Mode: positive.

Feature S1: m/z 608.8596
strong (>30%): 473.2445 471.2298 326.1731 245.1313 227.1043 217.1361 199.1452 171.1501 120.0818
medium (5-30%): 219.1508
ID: By mass alone: 171.1501 C9H19N2O+. Formula: undetermined. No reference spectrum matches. Retention 5.2 min.

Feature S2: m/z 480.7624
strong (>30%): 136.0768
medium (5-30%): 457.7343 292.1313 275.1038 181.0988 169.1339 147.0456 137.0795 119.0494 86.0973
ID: By mass alone: 169.1339 C9H17N2O+, 86.0973 C5H12N+. Formula: undetermined. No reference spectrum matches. Retention 4.8 min.

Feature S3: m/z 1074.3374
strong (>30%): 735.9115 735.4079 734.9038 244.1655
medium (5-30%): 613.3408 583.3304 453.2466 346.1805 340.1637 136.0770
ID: Formula: undetermined. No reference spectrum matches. Retention 5.3 min.

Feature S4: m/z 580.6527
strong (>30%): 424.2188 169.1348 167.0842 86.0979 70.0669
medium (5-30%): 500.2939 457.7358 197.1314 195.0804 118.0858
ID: By mass alone: 118.0858 C5H12NO2+. Formula: undetermined. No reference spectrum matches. Retention 5.1 min.

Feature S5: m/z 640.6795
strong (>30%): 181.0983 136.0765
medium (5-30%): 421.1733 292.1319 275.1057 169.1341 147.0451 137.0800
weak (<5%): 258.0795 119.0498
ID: By mass alone: 169.1341 C9H17N2O+, 136.0765 C8H10NO+. Possible markers: 136.0765 (tyrosine immonium). Formula: undetermined. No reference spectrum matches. Retention 4.8 min.

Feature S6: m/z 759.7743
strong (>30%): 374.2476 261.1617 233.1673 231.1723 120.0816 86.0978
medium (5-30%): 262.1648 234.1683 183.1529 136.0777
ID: By mass alone: 120.0816 C8H10N+. Possible markers: 120.0816 (phenylalanine immonium). Formula: undetermined. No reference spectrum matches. Retention 5.3 min.

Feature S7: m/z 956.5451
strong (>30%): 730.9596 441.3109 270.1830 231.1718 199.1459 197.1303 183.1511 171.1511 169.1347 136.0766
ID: By mass alone: 136.0766 C8H10NO+. Possible markers: 136.0766 (tyrosine immonium). Formula: undetermined. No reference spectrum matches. Retention 5.4 min.

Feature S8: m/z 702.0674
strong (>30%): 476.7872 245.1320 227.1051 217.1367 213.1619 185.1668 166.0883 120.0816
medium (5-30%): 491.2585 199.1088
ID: By mass alone: 120.0816 C8H10N+. Possible markers: 120.0816 (phenylalanine immonium). Formula: undetermined. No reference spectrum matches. Retention 5.3 min.

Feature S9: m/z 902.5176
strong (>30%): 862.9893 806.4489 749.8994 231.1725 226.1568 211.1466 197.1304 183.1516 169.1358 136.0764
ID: Best ion formula, uncertain: C45H76NO17+. This ion alone may not settle the call. Retention 5.0 min.
Peak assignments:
211.1466 = C16H19+
231.1725 = C16H23O+
806.4489 = C39H68NO16+ (loss of C6H8O)

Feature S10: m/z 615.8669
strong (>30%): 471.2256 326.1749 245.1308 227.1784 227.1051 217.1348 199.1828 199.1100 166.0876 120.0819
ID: Formula: undetermined. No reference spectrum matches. Retention 5.2 min.

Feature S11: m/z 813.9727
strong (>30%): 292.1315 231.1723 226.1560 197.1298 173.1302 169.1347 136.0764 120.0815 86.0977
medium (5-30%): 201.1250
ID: By mass alone: 136.0764 C8H10NO+, 120.0815 C8H10N+. Possible markers: 136.0764 (tyrosine immonium), 120.0815 (phenylalanine immonium). Formula: undetermined. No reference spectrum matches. Retention 4.9 min.

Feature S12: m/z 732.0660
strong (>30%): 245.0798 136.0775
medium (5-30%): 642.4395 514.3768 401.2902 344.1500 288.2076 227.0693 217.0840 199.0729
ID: Formula: undetermined. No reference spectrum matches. Retention 5.2 min.

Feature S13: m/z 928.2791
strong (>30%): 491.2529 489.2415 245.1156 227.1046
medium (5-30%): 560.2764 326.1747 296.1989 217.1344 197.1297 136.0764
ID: By mass alone: 136.0764 C8H10NO+. Possible markers: 136.0764 (tyrosine immonium). Formula: undetermined. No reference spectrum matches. Retention 4.9 min.

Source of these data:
Source given for the study: food metagenome
MS platform: maXis
Study design: A broad survey of food and beverage samples (plant, animal, fungal, complex foods and drinks) profiled by untargeted LC-MS/MS after a standard ethanol extraction. The design is a reference catalogue of many food types rather than a controlled intervention.
Setting: solid material, frozen
Extract: ethanol-water (19:1)
Material: Cheese_sheep_soft
Method: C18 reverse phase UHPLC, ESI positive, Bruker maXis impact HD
Project: GFOP - Food - Beverage - Data set 1
